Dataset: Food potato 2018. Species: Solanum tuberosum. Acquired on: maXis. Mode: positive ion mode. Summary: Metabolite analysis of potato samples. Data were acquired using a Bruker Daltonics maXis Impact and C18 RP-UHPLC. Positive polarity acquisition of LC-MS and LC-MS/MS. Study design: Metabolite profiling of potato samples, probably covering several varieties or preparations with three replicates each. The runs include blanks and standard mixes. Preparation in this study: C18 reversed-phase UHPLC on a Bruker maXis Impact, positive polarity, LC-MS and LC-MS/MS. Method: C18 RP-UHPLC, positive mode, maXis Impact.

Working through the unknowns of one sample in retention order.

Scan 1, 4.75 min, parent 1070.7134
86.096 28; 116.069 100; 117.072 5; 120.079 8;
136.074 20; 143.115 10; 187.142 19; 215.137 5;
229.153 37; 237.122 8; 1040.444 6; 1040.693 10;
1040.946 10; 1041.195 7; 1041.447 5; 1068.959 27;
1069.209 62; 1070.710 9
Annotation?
Fragments with one fitting formula: 116.069 C5H10NO2+, 86.096 C5H12N+. Possible markers: 86.096 (leucine or isoleucine immonium).

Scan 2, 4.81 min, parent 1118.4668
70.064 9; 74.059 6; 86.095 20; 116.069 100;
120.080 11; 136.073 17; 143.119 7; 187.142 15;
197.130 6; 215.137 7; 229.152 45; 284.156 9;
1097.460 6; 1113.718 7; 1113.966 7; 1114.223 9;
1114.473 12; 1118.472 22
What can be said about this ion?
Fragments with one fitting formula: 116.069 C5H10NO2+, 86.095 C5H12N+, 74.059 C3H8NO+, 70.064 C4H8N+. Possible markers: 86.095 (leucine or isoleucine immonium).

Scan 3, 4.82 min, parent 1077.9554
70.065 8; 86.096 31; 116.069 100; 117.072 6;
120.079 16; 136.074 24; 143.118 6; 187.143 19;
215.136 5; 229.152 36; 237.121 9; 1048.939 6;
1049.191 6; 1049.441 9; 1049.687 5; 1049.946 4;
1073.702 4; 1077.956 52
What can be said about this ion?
Fragments with one fitting formula: 116.069 C5H10NO2+, 86.096 C5H12N+, 70.065 C4H8N+. Possible markers: 86.096 (leucine or isoleucine immonium).

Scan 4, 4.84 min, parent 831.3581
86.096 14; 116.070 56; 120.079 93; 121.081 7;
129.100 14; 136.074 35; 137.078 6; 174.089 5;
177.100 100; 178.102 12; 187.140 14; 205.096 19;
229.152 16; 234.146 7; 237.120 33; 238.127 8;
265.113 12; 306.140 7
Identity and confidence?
Fragments with one fitting formula: 116.070 C5H10NO2+, 86.096 C5H12N+.

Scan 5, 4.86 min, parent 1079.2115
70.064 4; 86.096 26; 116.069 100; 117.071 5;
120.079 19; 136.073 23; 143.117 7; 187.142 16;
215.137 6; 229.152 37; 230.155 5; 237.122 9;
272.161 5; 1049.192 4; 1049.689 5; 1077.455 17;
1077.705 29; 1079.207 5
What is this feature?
Fragments with one fitting formula: 116.069 C5H10NO2+, 86.096 C5H12N+. Possible markers: 86.096 (leucine or isoleucine immonium).

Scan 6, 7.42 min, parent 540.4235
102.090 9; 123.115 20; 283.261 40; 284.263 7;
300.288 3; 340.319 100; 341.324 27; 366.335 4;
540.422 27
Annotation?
C31H58NO6+; most likely C31H57NO6 as [M+H]+. No structure assigned. Class: Fatty Acyls.
Peaks:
- 540.422: precursor
- 340.319: C21H42NO2+
- 283.261: C18H35O2+
- 123.115: C9H15+
- 102.090: C5H12NO+
Ranked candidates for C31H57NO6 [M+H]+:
- CCCCCCCCCCCCCCCC(=O)OCCN1C(C)(C)CC(OC(=O)CCC(=O)O)CC1(C)C (in silico), p=23%
- none of these, p=77%

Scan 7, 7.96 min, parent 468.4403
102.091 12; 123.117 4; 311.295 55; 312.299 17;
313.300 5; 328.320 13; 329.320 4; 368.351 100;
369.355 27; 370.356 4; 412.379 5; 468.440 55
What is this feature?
Tentatively CCCCCCCCCCCCCCCCCC(=O)OCCN1C(C)(C)CC(O)CC1(C)C or a related isomer (C29H57NO3, [M+H]+).
Peaks:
- 468.440: precursor
- 412.379: C25H50NO3+ loss of C4H8
- 368.351: C23H46NO2+ loss of C6H12O
- 328.320: C20H42NO2+ loss of C9H16O
- 311.295: C20H39O2+ loss of C9H19NO
- 102.091: C5H12NO+
Ranked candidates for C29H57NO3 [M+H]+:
- CCCCCCCCCCCCCCCCCC(=O)OCCN1C(C)(C)CC(O)CC1(C)C, p=63%
- none of these, p=37%

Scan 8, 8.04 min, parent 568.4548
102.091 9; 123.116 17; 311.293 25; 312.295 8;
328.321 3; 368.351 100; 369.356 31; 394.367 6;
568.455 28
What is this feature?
C33H62NO6+; most likely C33H61NO6 as [M+H]+. No structure assigned.
Peaks:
- 568.455: precursor
- 394.367: C25H48NO2+ loss of C8H14O4
- 368.351: C23H46NO2+
- 311.293: C20H39O2+
- 123.116: C9H15+
- 102.091: C5H12NO+
Ranked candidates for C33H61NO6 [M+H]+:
- CCCCCCCCCCCCCCCCCC(=O)OCCN1C(C)(C)CC(OC(=O)CCC(=O)O)CC1(C)C (in silico), p=22%
- none of these, p=78%

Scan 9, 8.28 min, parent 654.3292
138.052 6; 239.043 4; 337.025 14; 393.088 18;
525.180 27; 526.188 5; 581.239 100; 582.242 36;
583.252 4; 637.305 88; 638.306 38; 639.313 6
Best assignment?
Losses from the precursor: NH3 to 637.305. Tentative formulas, best first: C29H52NO15+ (100% of fragment height); C42H44N3O4+ (100% of fragment height).

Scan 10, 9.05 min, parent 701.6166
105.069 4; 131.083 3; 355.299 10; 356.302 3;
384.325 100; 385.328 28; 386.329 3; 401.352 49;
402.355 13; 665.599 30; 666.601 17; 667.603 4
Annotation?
Best ion formula, uncertain: C44H81N2O4+.
Peaks:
- 665.599: C44H77N2O2+ loss of 2 H2O
- 401.352: C26H45N2O+
- 384.325: C26H42NO+
- 355.299: C25H39O+
Ranked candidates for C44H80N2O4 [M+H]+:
- CCCCCCC(O)CCCCCCCCCCC(=O)NCc1cccc(CNC(=O)CCCCCCCCCCC(O)CCCCCC)c1, p=28%
- CCCCCCC(O)CCCCCCCCCCC(=O)NCc1ccc(CNC(=O)CCCCCCCCCCC(O)CCCCCC)cc1, p=17%
- CCCCCCCC(O)CCCCCCCCCC(=O)NCc1cccc(CNC(=O)CCCCCCCCCC(O)CCCCCCC)c1, p=3%
- none of these, p=52%

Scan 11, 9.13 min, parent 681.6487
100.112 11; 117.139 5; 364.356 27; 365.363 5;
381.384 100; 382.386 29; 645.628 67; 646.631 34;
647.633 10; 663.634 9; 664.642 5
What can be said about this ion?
Tentatively CCCCCCC(O)CCCCCCCCCCC(=O)NCCCCCCNC(=O)CCCCCCCCCCC(O)CCCCCC or a related isomer (C42H84N2O4, [M+H]+).
Peaks:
- 663.634: C42H83N2O3+ loss of H2O
- 645.628: C42H81N2O2+ loss of 2 H2O
- 381.384: C24H49N2O+
- 364.356: C24H46NO+
- 117.139: C6H17N2+
- 100.112: C6H14N+
Ranked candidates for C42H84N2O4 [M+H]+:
- CCCCCCC(O)CCCCCCCCCCC(=O)NCCCCCCNC(=O)CCCCCCCCCCC(O)CCCCCC, p=51%
- CCCCCCCCC(O)CCCCCCCCC(=O)NCCCCCCNC(=O)CCCCCCCCC(O)CCCCCCCC, p=4%
- none of these, p=45%

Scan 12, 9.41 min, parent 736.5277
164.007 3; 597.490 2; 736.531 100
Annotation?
A weak lead: HexCer 34:2;O3, C40H75NO9, [M+Na]+. Another ion of the same compound would help confirm this.

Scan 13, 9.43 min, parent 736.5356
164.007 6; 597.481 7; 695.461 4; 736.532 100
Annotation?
A weak lead: HexCer 34:2;O3, C40H75NO9, [M+Na]+. Another ion of the same compound would help confirm this.

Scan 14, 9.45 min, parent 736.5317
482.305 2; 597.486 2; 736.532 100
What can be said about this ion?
A weak lead: HexCer 34:2;O3, C40H75NO9, [M+Na]+. Another ion of the same compound would help confirm this.

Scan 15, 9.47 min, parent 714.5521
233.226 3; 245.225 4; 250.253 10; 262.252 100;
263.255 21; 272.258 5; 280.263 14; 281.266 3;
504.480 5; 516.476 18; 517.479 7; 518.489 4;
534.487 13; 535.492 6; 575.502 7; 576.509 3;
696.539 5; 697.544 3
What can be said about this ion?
A weak lead: HexCer 34:2;O3, C40H75NO9, [M+H]+.
Peaks:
- 696.539: C40H74NO8+ loss of H2O
- 575.502: C37H67O4+ loss of C3H9NO5
- 534.487: C34H64NO3+ loss of C6H12O6
- 518.489: C34H64NO2+ loss of C6H12O7
- 516.476: C34H62NO2+ loss of C6H14O7
- 280.263: C18H34NO+
- 272.258: C16H34NO2+
- 262.252: C18H32N+
- 250.253: C17H32N+
- 245.225: C18H29+

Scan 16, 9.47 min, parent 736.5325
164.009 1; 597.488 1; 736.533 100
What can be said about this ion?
A weak lead: HexCer 34:2;O3, C40H75NO9, [M+Na]+. Another ion of the same compound would help confirm this.

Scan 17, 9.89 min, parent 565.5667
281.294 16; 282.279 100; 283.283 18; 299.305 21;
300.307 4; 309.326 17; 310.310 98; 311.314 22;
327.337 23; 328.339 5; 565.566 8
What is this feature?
Likely N-[2-(hexadecanoylamino)ethyl]octadecanamide, CCCCCCCCCCCCCCCCCC(=O)NCCNC(=O)CCCCCCCCCCCCCCC or a close isomer (C36H72N2O2, [M+H]+). Class: Fatty Acyls.
Peaks:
- 565.566: precursor
- 327.337: C20H43N2O+
- 310.310: C20H40NO+
- 309.326: C20H41N2+
- 299.305: C18H39N2O+
- 282.279: C18H36NO+
- 281.294: C18H37N2+
Ranked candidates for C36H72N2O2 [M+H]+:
- N-[2-(hexadecanoylamino)ethyl]octadecanamide, CCCCCCCCCCCCCCCCCC(=O)NCCNC(=O)CCCCCCCCCCCCCCC, p=73%
- none of these, p=27%

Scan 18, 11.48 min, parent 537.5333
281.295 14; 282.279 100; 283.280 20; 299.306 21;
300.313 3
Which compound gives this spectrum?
Tentatively N-[2-(hexadecanoylamino)ethyl]hexadecanamide, CCCCCCCCCCCCCCCC(=O)NCCNC(=O)CCCCCCCCCCCCCCC or a related isomer (C34H68N2O2, [M+H]+).
Peaks:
- 299.306: C18H39N2O+
- 282.279: C18H36NO+
- 281.295: C18H37N2+
Ranked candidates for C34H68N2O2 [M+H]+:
- N-[2-(hexadecanoylamino)ethyl]hexadecanamide, CCCCCCCCCCCCCCCC(=O)NCCNC(=O)CCCCCCCCCCCCCCC, p=68%
- none of these, p=32%

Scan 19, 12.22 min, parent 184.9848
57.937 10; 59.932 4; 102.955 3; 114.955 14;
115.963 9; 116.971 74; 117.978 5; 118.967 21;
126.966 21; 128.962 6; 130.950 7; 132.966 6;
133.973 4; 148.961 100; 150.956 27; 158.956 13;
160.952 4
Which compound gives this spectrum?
Likely inorganic or metal-containing ion.
